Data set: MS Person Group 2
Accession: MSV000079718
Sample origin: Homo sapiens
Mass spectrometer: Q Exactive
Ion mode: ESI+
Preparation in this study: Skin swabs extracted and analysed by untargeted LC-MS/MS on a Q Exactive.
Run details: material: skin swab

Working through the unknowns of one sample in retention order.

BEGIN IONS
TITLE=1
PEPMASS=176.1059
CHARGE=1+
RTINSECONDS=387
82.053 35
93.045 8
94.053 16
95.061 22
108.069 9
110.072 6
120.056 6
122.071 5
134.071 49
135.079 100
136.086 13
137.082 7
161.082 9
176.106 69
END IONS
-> Small ions: 161.082 C8H9N4+, 137.082 C6H9N4+, 134.071 C7H8N3+, 122.071 C6H8N3+, 120.056 C6H6N3+, 110.072 C5H8N3+.

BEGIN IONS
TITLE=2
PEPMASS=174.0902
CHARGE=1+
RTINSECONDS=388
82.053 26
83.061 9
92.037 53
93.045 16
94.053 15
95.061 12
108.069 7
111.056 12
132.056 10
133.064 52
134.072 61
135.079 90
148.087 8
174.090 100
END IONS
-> Small ions: 134.072 C7H8N3+, 132.056 C7H6N3+.

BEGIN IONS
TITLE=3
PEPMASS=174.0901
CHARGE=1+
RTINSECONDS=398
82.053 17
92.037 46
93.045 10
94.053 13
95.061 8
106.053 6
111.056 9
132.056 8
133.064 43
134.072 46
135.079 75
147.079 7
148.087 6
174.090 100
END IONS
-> Small ions: 134.072 C7H8N3+, 132.056 C7H6N3+.

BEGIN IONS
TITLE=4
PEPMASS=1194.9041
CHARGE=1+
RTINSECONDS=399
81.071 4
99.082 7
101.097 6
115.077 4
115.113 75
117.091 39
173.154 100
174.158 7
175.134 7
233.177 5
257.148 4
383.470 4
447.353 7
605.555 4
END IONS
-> Small ions: 173.154 C10H21O2+, 117.091 C6H13O2+.

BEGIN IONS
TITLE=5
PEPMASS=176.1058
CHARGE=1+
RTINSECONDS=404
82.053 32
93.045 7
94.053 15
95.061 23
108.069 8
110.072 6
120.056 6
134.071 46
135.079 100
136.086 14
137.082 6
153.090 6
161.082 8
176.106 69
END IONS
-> Small ions: 161.082 C8H9N4+, 137.082 C6H9N4+, 134.071 C7H8N3+, 120.056 C6H6N3+, 110.072 C5H8N3+.

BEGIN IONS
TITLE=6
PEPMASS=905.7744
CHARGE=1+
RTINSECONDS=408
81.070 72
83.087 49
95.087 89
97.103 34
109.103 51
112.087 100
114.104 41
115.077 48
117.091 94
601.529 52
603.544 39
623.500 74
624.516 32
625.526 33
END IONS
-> Small ions: 117.091 C6H13O2+, 112.087 C5H10N3+, 81.070 C6H9+.

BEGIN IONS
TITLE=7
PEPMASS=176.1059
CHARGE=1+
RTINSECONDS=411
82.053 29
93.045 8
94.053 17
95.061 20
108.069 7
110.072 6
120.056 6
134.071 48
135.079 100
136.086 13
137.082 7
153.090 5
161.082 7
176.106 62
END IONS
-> Small ions: 161.082 C8H9N4+, 137.082 C6H9N4+, 134.071 C7H8N3+, 120.056 C6H6N3+, 110.072 C5H8N3+.

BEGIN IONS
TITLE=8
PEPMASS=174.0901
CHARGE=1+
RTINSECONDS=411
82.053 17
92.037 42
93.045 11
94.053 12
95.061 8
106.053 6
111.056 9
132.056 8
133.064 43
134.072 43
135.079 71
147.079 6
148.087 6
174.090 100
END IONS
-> Small ions: 134.072 C7H8N3+, 132.056 C7H6N3+, 95.061 C5H7N2+.

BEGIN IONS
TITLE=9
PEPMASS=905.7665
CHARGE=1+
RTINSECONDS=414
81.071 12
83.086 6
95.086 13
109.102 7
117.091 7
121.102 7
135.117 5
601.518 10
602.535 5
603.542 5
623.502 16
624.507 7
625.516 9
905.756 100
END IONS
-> Small ions: 135.117 C10H15+, 121.102 C9H13+, 117.091 C6H13O2+, 109.102 C8H13+, 95.086 C7H11+, 83.086 C6H11+, 81.071 C6H9+.

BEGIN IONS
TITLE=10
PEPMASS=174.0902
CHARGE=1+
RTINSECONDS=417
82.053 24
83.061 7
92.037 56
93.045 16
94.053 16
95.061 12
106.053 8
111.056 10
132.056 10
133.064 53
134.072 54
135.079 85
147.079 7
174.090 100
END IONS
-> Small ions: 134.072 C7H8N3+, 132.056 C7H6N3+.

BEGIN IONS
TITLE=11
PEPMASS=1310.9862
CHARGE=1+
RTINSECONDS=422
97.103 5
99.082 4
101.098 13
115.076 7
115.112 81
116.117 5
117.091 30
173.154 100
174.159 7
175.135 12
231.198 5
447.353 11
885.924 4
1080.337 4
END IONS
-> Small ions: 173.154 C10H21O2+, 117.091 C6H13O2+, 115.112 C7H15O+.

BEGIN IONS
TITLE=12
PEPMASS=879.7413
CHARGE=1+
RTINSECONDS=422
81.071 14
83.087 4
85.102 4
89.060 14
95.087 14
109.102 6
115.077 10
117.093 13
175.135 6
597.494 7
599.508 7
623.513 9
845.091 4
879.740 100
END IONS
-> Composition C55H100NaO6+; not identified further. A better scan would help confirm this.

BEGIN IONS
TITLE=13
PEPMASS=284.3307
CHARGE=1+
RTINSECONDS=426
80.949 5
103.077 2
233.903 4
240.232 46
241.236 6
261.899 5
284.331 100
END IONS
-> Reads as inorganic or metal-containing ion. A better scan would help confirm this. (p = 0.78)

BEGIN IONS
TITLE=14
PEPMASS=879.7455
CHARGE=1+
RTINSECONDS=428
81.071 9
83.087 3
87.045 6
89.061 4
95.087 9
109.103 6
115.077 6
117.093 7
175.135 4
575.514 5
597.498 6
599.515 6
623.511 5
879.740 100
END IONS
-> Composition C55H100NaO6+; not identified further. A better scan would help confirm this.

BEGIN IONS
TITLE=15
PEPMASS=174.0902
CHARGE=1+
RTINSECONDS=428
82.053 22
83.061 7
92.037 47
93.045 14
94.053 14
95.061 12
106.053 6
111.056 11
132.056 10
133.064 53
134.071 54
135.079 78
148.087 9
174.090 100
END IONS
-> Small ions: 134.071 C7H8N3+, 132.056 C7H6N3+.

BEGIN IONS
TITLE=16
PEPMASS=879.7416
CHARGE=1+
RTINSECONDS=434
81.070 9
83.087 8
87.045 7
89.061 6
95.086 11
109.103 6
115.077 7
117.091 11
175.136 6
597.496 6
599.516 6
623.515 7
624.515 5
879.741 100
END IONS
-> Composition C55H100NaO6+; not identified further. A better scan would help confirm this.

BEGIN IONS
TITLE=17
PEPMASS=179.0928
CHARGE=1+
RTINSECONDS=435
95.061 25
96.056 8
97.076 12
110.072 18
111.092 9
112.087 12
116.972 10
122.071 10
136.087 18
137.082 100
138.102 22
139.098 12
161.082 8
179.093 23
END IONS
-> Likely formula C8H10N4O ([M+H]+, ion C8H11N4O+). (p = 0.83).
Peaks:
  m/z 95.061 C5H7N2+ (loss of C3H4N2O)
  m/z 96.056 C4H6N3+ (loss of C4H5NO)
  m/z 97.076 C5H9N2+ (loss of C3H2N2O)
  m/z 110.072 C5H8N3+ (loss of C3H3NO)
  m/z 111.092 C6H11N2+ (loss of C2N2O)
  m/z 112.087 C5H10N3+ (loss of C3HNO)
  m/z 122.071 C6H8N3+ (loss of C2H3NO)
  m/z 136.087 C7H10N3+ (loss of HNCO)
  m/z 137.082 C6H9N4+ (loss of C2H2O)
  m/z 161.082 C8H9N4+ (loss of H2O)
  m/z 179.093 precursor

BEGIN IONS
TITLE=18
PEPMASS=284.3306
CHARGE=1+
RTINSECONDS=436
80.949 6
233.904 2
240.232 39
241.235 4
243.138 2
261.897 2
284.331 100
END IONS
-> Best ion formula, uncertain: C19H42N+. A better scan would help confirm this.

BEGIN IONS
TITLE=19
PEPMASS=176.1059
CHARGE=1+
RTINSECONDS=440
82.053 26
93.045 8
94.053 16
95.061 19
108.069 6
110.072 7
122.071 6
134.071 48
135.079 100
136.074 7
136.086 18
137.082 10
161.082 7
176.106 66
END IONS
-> Small ions: 137.082 C6H9N4+, 134.071 C7H8N3+, 122.071 C6H8N3+, 110.072 C5H8N3+.

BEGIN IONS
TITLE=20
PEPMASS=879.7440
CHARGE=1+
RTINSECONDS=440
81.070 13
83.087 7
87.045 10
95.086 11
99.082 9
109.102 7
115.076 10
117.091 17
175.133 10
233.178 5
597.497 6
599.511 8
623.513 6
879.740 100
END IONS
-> Best ion formula, uncertain: C57H99O6+.
Peaks:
  m/z 81.070 C6H9+
  m/z 87.045 C4H7O2+
  m/z 95.086 C7H11+
  m/z 115.076 C6H11O2+
  m/z 117.091 C6H13O2+
  m/z 175.133 C9H19O3+
  m/z 879.740 precursor

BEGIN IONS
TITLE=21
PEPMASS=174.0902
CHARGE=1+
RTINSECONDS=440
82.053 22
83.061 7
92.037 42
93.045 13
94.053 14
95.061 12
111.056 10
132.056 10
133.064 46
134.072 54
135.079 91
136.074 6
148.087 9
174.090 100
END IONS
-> Small ions: 134.072 C7H8N3+, 132.056 C7H6N3+.

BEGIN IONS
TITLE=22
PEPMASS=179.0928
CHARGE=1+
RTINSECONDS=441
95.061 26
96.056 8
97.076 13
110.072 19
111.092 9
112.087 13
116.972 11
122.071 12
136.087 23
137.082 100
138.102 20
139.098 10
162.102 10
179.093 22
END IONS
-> Likely formula C8H10N4O ([M+H]+, ion C8H11N4O+). (p = 0.83).
Peaks:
  m/z 95.061 C5H7N2+ (loss of C3H4N2O)
  m/z 96.056 C4H6N3+ (loss of C4H5NO)
  m/z 97.076 C5H9N2+ (loss of C3H2N2O)
  m/z 110.072 C5H8N3+ (loss of C3H3NO)
  m/z 111.092 C6H11N2+ (loss of C2N2O)
  m/z 112.087 C5H10N3+ (loss of C3HNO)
  m/z 122.071 C6H8N3+ (loss of C2H3NO)
  m/z 136.087 C7H10N3+ (loss of HNCO)
  m/z 137.082 C6H9N4+ (loss of C2H2O)
  m/z 179.093 precursor

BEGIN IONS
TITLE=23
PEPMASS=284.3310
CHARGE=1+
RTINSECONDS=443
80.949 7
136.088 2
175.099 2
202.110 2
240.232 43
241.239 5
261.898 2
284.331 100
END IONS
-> Best ion formula, uncertain: C19H42N+. A better scan would help confirm this.

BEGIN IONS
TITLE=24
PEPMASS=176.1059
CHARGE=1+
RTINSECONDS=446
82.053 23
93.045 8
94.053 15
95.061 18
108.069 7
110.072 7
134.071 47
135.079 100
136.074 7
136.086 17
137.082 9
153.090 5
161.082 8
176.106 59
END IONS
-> Small ions: 137.082 C6H9N4+, 134.071 C7H8N3+, 110.072 C5H8N3+.

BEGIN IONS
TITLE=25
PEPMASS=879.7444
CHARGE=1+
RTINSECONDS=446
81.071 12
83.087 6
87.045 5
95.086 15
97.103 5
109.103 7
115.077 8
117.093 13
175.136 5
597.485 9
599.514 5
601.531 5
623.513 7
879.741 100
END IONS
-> Best ion formula, uncertain: C55H100NaO6+. A better scan would help confirm this.

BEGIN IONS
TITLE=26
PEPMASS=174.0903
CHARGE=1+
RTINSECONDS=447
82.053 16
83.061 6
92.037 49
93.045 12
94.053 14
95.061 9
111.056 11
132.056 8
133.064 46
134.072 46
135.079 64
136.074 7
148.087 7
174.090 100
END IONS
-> Small ions: 134.072 C7H8N3+, 132.056 C7H6N3+.

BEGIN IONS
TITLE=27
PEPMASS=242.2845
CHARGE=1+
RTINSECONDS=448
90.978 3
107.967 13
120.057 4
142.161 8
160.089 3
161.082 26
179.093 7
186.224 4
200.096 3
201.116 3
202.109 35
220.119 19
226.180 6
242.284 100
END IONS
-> Best ion formula, uncertain: C16H36N+.

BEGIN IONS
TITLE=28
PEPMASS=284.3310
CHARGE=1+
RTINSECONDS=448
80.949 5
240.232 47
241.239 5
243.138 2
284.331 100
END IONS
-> Best ion formula, uncertain: C19H42N+. A better scan would help confirm this.

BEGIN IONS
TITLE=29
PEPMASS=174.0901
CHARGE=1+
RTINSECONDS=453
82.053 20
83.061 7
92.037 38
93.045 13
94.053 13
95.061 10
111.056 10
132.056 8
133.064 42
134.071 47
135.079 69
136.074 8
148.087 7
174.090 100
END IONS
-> Small ions: 134.071 C7H8N3+, 132.056 C7H6N3+.
